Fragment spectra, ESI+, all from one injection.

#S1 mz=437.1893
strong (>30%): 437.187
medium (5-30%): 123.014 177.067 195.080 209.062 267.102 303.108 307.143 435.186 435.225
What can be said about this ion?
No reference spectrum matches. Formula: undetermined. Elutes at 10.2 min.

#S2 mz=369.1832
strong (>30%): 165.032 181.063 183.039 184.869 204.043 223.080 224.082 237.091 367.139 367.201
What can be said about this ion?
Best ion formula, uncertain: C21H25N2O4+. A better scan would help confirm this. Elutes at 10.2 min.

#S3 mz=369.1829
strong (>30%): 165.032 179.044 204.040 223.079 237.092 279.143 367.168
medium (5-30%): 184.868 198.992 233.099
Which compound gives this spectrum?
Best ion formula, uncertain: C21H25N2O4+. A better scan would help confirm this. Elutes at 10.3 min.

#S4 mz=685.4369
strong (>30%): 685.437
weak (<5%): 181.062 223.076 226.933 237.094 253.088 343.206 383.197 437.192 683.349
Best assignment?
Best ion formula, uncertain: C42H63NaO4P+. Another ion of the same compound would help confirm this. Elutes at 10.9 min.

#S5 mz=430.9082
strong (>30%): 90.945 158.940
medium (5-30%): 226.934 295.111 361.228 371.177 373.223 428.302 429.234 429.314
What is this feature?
Likely inorganic or metal-containing ion. Elutes at 11.4 min.

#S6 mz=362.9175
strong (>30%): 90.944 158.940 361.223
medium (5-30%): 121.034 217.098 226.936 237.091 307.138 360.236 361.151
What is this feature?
Likely inorganic or metal-containing ion. Elutes at 11.6 min.

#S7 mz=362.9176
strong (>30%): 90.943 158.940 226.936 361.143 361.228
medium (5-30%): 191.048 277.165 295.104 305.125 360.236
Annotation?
Likely inorganic or metal-containing ion. Elutes at 11.6 min.

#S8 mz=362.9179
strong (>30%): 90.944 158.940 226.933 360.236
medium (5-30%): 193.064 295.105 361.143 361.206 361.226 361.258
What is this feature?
Likely inorganic or metal-containing ion. A better scan would help confirm this. Elutes at 11.6 min.

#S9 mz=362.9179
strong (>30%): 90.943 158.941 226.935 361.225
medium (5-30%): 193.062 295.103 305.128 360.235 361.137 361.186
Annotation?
Likely inorganic or metal-containing ion. Elutes at 11.6 min.

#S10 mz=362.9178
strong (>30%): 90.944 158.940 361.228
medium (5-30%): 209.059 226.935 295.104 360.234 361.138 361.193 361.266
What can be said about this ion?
Likely inorganic or metal-containing ion. Elutes at 11.7 min.

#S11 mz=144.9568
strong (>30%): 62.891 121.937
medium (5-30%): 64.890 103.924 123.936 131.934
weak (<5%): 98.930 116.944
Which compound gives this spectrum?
Likely inorganic or metal-containing ion. Elutes at 11.9 min.

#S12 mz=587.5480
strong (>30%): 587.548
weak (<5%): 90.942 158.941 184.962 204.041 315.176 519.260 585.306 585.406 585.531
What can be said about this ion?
Likely inorganic or metal-containing ion. A better scan would help confirm this. Elutes at 12.0 min.

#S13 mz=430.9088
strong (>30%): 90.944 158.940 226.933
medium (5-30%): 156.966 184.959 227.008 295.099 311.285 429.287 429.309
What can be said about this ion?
Likely inorganic or metal-containing ion. Elutes at 12.0 min.

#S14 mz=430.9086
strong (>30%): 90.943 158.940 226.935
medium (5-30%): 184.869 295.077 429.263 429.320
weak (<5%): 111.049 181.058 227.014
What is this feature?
Likely inorganic or metal-containing ion. Elutes at 12.1 min.

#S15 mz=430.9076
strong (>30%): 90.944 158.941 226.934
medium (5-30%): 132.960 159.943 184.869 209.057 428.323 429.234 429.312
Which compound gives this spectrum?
Likely inorganic or metal-containing ion. Elutes at 12.1 min.

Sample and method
MS platform: maXis
Study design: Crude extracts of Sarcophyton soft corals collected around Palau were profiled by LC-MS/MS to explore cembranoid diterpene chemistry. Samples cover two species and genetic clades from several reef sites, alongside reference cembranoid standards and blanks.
Material: cembrane diterpene reference compounds
Run type: standard
Extract: dichloromethane-methanol (1:1)
Method: C18 reverse phase, ESI positive, maXis
Data set: Sarcophyton coral samples from Palau
Tags: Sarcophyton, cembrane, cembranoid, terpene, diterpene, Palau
